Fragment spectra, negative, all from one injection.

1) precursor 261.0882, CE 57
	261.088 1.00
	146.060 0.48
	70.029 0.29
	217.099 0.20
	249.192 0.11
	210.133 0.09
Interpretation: Ion C13H13N2O4-, likely [M-H]- of C13H14N2O4; structure open. RT = 93 s.
Annotated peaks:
  70.029 = C3H4NO-
  146.060 = C9H8NO-
  217.099 = C12H13N2O2-
  261.088 = C13H13N2O4- (precursor)
Structure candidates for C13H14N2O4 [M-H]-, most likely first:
  O=C(O)CC1NC(=O)C(Cc2ccccc2)NC1=O: 48%
  other: 52%

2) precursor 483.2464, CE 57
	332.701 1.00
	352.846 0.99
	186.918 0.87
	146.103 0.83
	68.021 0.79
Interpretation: Tentative composition C22H35N4O8-. This scan alone may not settle the call. Much of the strong signal is not assigned to this ion. RT = 92 s

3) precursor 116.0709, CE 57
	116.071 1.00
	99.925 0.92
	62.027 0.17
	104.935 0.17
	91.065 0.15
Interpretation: Tentative composition C5H10NO2-. RT = 93 s

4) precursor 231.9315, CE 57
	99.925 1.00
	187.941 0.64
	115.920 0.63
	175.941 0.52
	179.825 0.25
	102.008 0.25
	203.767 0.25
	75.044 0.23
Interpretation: Likely inorganic or metal-containing ion. RT = 89 s

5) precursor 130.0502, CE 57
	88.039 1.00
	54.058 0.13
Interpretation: Ion C5H8NO3-, likely [M-H]- of C5H9NO3; structure open. This scan alone may not settle the call. The spectrum may be mixed. RT = 92 s.
Annotated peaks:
  88.039 = C3H6NO2-
Structure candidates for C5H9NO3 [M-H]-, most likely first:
  N-acetylalanine, CC(=O)NC(C)C(=O)O: 37%
  2-(1-hydroxyethenylamino)propanoic acid, C=C(O)NC(C)C(=O)O: 13%
  N-Acetyl-beta-alanine, CC(=O)NCCC(=O)O: 9%
  other: 41%

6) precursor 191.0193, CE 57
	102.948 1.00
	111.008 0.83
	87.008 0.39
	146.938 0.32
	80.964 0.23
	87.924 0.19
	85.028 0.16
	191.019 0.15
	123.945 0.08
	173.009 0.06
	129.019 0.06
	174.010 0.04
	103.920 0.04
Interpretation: Likely Citric acid, O=C(O)CC(O)(CC(=O)O)C(=O)O (C6H8O7, [M-H]-). Much of the strong signal is not assigned to this ion. The spectrum may be mixed. RT = 91 s

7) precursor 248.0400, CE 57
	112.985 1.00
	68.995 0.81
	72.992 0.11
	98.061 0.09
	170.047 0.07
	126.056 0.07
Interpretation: [M+CF3COO]- of C5H5N5; best candidate, uncertain: Adenine, Nc1nc[nH]c2ncnc1-2. Another ion of the same compound would help confirm this. RT = 94 s.
Annotated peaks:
  68.995 = CF3-
  112.985 = C2F3O2-
  170.047 = C5H5FN5O-

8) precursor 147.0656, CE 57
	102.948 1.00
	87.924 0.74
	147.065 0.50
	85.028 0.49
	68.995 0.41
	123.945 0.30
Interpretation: Ion formula C6H11O4-; adduct and structure open. This scan alone may not settle the call. Much of the strong signal is not assigned to this ion. RT = 89 s

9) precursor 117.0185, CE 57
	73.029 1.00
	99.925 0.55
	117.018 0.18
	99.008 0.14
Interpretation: Likely Succinic acid, O=C(O)CCC(=O)O (C4H6O4, [M-H]-). RT = 92 s.
Annotated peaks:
  73.029 = C3H5O2-
  99.008 = C4H3O3-
  117.018 = C4H5O4- (precursor)
Structure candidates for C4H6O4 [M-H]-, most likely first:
  Succinic acid, O=C(O)CCC(=O)O: 75%
  other: 25%

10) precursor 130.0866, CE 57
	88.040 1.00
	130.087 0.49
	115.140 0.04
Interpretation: Ion formula C6H12NO2-; adduct and structure open. This scan alone may not settle the call. The spectrum may be mixed. RT = 89 s.
Annotated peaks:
  88.040 = C3H6NO2-
  130.087 = C6H12NO2- (precursor)

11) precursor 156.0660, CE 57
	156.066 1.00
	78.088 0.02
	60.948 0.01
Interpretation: Tentative composition C7H10NO3-. This scan alone may not settle the call. RT = 91 s

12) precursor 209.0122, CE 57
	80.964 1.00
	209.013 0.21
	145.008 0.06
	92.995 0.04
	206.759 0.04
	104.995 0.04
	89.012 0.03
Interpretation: Ion formula C6H9O6S-; adduct and structure open. This scan alone may not settle the call. RT = 95 s.
Annotated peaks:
  80.964 = HO3S-
  209.013 = C6H9O6S- (precursor)

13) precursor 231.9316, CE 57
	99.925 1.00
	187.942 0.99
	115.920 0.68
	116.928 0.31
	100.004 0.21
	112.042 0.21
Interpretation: Likely inorganic or metal-containing ion. RT = 94 s

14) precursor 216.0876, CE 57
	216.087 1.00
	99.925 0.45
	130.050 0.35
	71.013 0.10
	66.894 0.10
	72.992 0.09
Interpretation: Ion formula C9H14NO5-; adduct and structure open. This scan alone may not settle the call. RT = 93 s

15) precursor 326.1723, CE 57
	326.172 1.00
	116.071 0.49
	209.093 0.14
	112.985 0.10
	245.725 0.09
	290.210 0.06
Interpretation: Ion formula C15H24N3O5-; adduct and structure open. This scan alone may not settle the call. RT = 89 s.
Annotated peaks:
  116.071 = C5H10NO2-
  209.093 = C10H13N2O3-
  326.172 = C15H24N3O5- (precursor)

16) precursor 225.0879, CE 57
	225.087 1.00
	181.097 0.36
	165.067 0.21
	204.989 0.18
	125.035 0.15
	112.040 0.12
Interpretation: Tentative composition C10H13N2O4-. RT = 95 s.
Annotated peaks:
  112.040 = C5H6NO2-
  125.035 = C5H5N2O2-
  165.067 = C8H9N2O2-
  181.097 = C9H13N2O2-
  225.087 = C10H13N2O4- (precursor)

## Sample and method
Mass spectrometer: Thermo Q Exactive HF hybrid Orbitrap
Dose: 20 µM
Material: bacterial growth medium
Run type: medium control
Medium: Brain Heart Infusion
Treatment: Trihexyphenidylhydrochloride
Sample metadata: sample source: bacterial growth media
Dataset: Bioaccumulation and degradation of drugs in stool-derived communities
